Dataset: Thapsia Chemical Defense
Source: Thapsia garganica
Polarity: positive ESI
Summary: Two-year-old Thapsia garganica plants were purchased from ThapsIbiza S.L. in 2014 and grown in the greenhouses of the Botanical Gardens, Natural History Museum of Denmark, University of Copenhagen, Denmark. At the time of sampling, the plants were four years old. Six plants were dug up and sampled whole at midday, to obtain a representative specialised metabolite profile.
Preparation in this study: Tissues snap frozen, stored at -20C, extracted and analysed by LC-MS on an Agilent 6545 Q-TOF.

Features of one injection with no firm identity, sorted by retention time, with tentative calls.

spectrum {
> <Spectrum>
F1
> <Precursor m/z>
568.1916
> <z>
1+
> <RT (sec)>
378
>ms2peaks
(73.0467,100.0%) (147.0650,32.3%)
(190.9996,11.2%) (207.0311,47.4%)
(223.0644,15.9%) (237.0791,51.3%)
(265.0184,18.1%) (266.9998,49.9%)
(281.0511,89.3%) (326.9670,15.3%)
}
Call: Likely siloxane background ion.

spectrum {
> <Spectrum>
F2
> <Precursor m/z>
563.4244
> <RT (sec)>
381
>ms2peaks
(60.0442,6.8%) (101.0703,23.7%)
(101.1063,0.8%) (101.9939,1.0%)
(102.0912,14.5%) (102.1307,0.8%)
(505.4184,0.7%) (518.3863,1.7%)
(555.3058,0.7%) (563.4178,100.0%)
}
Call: Fragments with one fitting formula: 101.0703 C4H9N2O+, 60.0442 C2H6NO+. No formula scored well. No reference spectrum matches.

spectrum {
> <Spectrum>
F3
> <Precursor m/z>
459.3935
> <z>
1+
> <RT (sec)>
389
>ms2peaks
(71.0490,12.2%)(C4H7O+) (72.0449,19.6%)(C3H6NO+)
(81.0688,18.4%)(C6H9+) (94.0672,12.3%)
(106.0635,24.4%) (148.0756,100.0%)(C9H10NO+)
(295.3010,19.8%) (312.3245,13.4%)(C20H42NO+)
(324.3253,14.4%)(C21H42NO+) (366.3362,86.0%)(C23H44NO2+)
}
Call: Tentative composition C29H51N2O2+.

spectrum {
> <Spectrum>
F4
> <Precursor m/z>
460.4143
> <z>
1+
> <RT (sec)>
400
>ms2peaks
(43.0537,4.3%)(C3H7+) (57.0697,7.9%)(C4H9+)
(93.0704,5.6%)(C7H9+) (121.0640,100.0%)(C8H9O+)
(121.1235,4.7%) (138.0911,58.2%)(C8H12NO+)
(460.4151,66.7%)(precursor)
}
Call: Likely N-Docosanoyltyramine, CCCCCCCCCCCCCCCCCCCCCC(=O)NCCc1ccc(O)cc1 or a close isomer (C30H53NO2, [M+H]+). Class: Phenols.
Possible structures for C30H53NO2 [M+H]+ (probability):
  N-Docosanoyltyramine, CCCCCCCCCCCCCCCCCCCCCC(=O)NCCc1ccc(O)cc1: 0.45
  something else: 0.55

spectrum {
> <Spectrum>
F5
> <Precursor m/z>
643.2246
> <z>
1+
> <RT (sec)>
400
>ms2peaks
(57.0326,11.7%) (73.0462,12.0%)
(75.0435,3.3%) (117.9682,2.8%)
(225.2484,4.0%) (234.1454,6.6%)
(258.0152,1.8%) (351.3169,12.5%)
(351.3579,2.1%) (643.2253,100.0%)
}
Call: Fragments with one fitting formula: 75.0435 C3H7O2+, 57.0326 C3H5O+. No formula scored well. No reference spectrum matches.

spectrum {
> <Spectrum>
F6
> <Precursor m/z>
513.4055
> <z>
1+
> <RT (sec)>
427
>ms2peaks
(173.0688,7.1%) (174.0545,37.0%)(C10H8NO2+)
(191.0837,5.4%)(C15H11+) (328.2022,8.4%)(C21H28O3+•)
(340.3549,20.9%)(C22H46NO+) (352.3550,5.0%)(C23H46NO+)
(392.3499,6.1%)(C25H46NO2+) (485.4116,6.7%)(C31H53N2O2+)
(495.3919,6.0%)(C32H51N2O2+) (513.4047,100.0%)(precursor)
}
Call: The ion is C32H53N2O3+. This scan alone may not settle the call.

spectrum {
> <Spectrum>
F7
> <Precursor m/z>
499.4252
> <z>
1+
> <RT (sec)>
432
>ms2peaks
(84.0428,10.2%) (89.0589,11.6%)
(159.0913,79.2%)(C10H11N2+) (160.0747,58.5%)(C10H10NO+)
(177.1028,100.0%)(C10H13N2O+) (178.1049,17.5%)
(286.1788,22.2%)(C18H24NO2+) (381.2399,20.4%)
(481.4140,100.0%)(C32H53N2O+) (499.4206,20.8%)(precursor)
}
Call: Likely N-behenoyl-5-hydroxytryptamide, CCCCCCCCCCCCCCCCCCCCCC(=O)NCCc1c[nH]c2ccc(O)cc12 or a close isomer (C32H54N2O2, [M+H]+). Class: Indoles and derivatives.
Possible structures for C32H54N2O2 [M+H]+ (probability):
  N-behenoyl-5-hydroxytryptamide, CCCCCCCCCCCCCCCCCCCCCC(=O)NCCc1c[nH]c2ccc(O)cc12: 0.71
  something else: 0.29

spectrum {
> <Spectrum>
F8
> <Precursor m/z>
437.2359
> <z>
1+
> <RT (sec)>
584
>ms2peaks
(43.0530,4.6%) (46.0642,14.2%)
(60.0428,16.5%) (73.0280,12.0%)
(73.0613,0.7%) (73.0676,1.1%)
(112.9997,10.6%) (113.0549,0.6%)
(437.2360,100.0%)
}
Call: Fragments with one fitting formula: 73.0280 C3H5O2+, 46.0642 C2H8N+, 43.0530 C3H7+. No formula scored well. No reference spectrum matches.

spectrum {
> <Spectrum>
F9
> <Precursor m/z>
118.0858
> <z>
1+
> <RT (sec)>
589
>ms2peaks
(42.0319,10.2%) (58.0643,100.0%)(C3H8N+)
(58.1049,2.9%) (58.2294,3.1%)
(58.4113,2.1%)
}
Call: The ion is C5H12NO2+. This scan alone may not settle the call.
